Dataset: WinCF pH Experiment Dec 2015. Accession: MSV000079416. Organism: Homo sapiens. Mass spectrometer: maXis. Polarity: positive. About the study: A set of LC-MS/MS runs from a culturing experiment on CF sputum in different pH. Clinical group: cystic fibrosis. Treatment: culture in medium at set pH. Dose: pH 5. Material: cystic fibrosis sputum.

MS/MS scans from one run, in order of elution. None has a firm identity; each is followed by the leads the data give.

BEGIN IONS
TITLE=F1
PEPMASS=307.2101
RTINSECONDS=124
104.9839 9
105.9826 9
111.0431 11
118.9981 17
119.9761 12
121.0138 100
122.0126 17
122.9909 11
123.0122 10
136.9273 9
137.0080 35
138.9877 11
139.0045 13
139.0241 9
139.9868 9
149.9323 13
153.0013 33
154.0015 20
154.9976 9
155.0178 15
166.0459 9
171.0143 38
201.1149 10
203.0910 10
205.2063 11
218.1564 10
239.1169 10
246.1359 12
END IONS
Tentative composition C15H31O6+. Some main peaks are unassigned, so the spectrum may be mixed.

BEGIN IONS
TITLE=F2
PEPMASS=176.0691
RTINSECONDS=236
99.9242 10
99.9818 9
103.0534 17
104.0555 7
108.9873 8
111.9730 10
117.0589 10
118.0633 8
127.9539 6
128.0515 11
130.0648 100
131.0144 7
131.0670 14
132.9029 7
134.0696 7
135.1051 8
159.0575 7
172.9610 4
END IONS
Tentative composition C10H10NO2+. The call may need more than this one scan. Confidence 0.63.
Annotated peaks: 103.0534 C8H7+; 130.0648 C9H8N+
Possible structures for C10H9NO2 [M+H]+ (probability): Indole-3-acetic acid, O=C(O)Cc1c[nH]c2ccccc12 (0.38); something else (0.62)

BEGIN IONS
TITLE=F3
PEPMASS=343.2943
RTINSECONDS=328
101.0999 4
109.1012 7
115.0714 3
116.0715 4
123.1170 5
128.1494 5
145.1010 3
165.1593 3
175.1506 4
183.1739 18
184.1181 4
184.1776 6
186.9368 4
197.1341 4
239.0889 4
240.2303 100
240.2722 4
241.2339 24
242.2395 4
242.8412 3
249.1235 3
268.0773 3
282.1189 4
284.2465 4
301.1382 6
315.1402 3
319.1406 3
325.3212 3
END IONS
Composition C19H39N2O3+; not identified further. Likely class: Carboxylic acids and derivatives. This scan alone may not settle the call. Confidence 0.96.
Annotated peaks: 109.1012 C8H13+; 123.1170 C9H15+; 183.1739 C12H23O+; 240.2303 C15H30NO+

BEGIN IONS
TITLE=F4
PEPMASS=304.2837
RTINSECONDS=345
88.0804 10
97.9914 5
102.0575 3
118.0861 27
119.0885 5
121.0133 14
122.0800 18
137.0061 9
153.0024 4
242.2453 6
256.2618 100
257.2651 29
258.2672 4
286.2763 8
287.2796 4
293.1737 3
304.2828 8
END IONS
Tentative composition C17H38NO3+. This scan alone may not settle the call. Confidence 0.89.
Annotated peaks: 118.0861 C5H12NO2+; 122.0800 C4H12NO3+; 242.2453 C15H32NO+; 256.2618 C16H34NO+; 304.2828 C17H38NO3+ (precursor)

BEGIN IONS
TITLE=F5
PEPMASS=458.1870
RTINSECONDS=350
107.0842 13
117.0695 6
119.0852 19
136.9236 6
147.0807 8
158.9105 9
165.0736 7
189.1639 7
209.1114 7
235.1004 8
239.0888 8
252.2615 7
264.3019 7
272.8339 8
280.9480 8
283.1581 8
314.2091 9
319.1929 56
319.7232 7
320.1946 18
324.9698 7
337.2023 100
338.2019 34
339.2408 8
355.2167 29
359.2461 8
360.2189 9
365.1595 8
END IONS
Small ions: 119.0852 C9H11+, 117.0695 C9H9+. Formula: undetermined. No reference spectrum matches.

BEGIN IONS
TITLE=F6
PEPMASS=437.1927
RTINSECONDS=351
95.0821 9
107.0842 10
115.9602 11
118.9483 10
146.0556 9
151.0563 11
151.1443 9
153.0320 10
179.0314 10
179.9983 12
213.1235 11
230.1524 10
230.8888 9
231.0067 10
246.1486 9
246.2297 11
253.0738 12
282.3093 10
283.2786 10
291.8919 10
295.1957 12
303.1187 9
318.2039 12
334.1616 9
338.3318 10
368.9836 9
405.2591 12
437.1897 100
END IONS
Tentative composition C24H30NaO6+. This ion alone may not settle the call.

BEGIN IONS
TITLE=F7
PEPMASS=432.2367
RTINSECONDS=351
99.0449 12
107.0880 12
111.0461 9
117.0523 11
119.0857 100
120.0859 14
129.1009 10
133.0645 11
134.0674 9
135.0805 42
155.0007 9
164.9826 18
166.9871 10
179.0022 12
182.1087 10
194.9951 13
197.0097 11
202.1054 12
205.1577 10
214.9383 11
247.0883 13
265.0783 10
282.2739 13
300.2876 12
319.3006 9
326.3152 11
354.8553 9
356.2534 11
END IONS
Tentative composition C24H34NO6+.

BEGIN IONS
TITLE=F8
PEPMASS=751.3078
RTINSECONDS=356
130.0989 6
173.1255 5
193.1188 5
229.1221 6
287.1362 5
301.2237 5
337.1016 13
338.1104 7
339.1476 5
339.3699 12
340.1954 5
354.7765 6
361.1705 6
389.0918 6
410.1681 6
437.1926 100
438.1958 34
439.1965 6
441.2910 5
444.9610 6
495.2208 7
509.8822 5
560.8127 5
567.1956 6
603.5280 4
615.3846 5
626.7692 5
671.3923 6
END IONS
Formula: undetermined. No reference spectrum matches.
